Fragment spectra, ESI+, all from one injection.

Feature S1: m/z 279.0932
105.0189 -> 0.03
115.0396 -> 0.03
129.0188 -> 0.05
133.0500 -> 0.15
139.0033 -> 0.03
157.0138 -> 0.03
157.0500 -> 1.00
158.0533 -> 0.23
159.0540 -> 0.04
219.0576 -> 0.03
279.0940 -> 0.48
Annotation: Best ion formula, uncertain: C18H16OP+. Much of the strong signal is not assigned to this ion. Elutes at 14 s.

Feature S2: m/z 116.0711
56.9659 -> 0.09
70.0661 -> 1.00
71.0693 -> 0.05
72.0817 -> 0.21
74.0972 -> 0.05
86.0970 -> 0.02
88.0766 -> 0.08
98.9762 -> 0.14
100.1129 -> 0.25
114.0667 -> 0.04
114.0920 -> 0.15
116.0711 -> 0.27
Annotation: [M+H]+ of C5H9NO2; a weak lead is Proline, O=C(O)C1CCCN1 or something close to it. Elutes at 15 s.
Fragment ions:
88.0766 C4H10NO+ loss of CO
72.0817 C4H10N+ loss of CO2
70.0661 C4H8N+ loss of CH2O2
Candidates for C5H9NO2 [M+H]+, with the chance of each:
0.48 Proline, O=C(O)C1CCCN1
0.52 not listed

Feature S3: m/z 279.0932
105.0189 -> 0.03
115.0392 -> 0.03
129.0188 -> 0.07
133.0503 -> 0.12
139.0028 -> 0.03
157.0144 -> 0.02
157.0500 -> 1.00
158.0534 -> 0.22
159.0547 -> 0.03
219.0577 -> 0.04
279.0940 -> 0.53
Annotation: Best ion formula, uncertain: C18H16OP+. Much of the strong signal is not assigned to this ion. Elutes at 26 s.

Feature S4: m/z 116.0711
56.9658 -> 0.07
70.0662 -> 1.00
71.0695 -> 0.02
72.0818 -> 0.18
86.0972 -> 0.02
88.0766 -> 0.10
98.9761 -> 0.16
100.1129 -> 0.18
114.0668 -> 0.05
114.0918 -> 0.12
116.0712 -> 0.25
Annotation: [M+H]+ of C5H9NO2; a weak lead is Proline, O=C(O)C1CCCN1 or something close to it. Elutes at 44 s.
Fragment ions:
88.0766 C4H10NO+ loss of CO
72.0818 C4H10N+ loss of CO2
70.0662 C4H8N+ loss of CH2O2
Candidates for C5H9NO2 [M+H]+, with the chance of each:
0.47 Proline, O=C(O)C1CCCN1
0.53 not listed

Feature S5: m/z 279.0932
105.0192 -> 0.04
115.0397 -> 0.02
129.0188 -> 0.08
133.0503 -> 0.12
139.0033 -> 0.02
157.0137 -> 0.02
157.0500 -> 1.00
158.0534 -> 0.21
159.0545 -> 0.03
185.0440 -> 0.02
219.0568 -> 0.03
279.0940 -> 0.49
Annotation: Best ion formula, uncertain: C18H16OP+. Much of the strong signal is not assigned to this ion. Elutes at 48 s.

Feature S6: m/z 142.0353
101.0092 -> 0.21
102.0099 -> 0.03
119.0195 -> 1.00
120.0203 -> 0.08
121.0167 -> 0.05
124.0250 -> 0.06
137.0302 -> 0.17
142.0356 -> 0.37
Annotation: Reads as magnesium adduct ion (MgC4H8NO3+). Elutes at 64 s.

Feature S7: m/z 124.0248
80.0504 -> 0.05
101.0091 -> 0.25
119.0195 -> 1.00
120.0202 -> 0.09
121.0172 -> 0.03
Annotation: Reads as magnesium adduct ion (MgC4H6NO2+). This scan alone may not settle the call. Elutes at 65 s.

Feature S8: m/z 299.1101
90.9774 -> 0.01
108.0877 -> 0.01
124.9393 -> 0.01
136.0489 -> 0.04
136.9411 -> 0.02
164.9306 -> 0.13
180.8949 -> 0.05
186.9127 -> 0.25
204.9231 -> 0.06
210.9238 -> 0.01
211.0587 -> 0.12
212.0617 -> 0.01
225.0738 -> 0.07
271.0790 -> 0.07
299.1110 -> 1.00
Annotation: Composition C12H20NaO7+; not identified further. Elutes at 68 s.

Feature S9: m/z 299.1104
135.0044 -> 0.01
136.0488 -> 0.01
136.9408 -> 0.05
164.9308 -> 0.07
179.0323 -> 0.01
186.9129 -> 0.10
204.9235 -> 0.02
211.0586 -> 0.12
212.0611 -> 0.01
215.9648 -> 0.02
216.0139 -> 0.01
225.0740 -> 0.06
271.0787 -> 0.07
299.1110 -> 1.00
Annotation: [M+Na]+ of C12H20O7, probably Triethyl citrate, CCOC(=O)CC(O)(CC(=O)OCC)C(=O)OCC. Elutes at 69 s.

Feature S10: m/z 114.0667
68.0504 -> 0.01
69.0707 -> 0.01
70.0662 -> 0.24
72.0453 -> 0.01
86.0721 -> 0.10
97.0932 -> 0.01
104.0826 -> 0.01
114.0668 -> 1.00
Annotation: Composition C4H8N3O+; not identified further. Elutes at 77 s.

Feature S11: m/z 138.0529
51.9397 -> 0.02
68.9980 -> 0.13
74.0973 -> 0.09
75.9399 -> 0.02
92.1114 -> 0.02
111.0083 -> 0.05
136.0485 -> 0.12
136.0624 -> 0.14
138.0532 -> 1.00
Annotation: Best ion formula, uncertain: C5H9NNaO2+. This ion alone may not settle the call. Elutes at 78 s.

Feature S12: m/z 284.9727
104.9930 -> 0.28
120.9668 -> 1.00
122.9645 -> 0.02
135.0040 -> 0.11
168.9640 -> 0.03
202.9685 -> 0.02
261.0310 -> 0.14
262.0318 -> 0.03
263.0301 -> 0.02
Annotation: Likely inorganic or metal-containing ion. This scan alone may not settle the call. Elutes at 81 s.

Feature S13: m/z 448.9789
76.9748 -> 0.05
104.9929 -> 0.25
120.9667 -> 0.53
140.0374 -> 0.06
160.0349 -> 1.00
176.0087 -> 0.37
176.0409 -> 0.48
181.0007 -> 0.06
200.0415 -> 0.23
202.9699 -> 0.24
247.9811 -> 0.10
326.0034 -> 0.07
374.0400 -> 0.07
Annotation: Likely inorganic or metal-containing ion. This scan alone may not settle the call. Elutes at 81 s.

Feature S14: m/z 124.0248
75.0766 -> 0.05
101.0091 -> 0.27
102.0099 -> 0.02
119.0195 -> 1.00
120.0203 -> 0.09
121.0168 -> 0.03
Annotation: Reads as magnesium adduct ion (MgC4H6NO2+). This scan alone may not settle the call. Elutes at 82 s.

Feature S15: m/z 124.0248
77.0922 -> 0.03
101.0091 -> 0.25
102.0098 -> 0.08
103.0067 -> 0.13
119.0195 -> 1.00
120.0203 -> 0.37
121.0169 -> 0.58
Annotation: Reads as magnesium adduct ion (MgC4H6NO2+). This scan alone may not settle the call. Elutes at 84 s.

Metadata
Organism or sample type: Homo sapiens
MS platform: Q Exactive
Material: cultured cells
Dataset: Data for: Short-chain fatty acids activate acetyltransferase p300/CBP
